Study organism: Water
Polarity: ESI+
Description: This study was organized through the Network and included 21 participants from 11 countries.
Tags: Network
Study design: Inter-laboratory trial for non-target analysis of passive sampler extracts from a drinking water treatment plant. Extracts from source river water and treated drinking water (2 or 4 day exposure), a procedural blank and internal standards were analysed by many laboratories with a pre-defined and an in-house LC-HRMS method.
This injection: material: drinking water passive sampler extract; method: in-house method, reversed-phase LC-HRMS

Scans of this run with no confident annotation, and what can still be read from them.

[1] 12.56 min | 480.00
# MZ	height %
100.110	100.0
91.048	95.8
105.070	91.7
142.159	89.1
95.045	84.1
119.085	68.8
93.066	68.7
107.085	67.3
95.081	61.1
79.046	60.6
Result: By mass alone: 142.159 C9H20N+, 119.085 C9H11+, 105.070 C8H9+. Formula: undetermined. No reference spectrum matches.

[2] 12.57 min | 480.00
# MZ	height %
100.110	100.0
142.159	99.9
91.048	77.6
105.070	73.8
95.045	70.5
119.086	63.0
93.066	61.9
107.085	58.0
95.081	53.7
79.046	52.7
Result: By mass alone: 142.159 C9H20N+, 119.086 C9H11+, 105.070 C8H9+. Formula: undetermined. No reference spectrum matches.

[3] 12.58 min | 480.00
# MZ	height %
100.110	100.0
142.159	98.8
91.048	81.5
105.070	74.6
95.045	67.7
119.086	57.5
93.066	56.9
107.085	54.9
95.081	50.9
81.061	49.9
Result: By mass alone: 142.159 C9H20N+, 119.086 C9H11+, 105.070 C8H9+. Formula: undetermined. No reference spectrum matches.
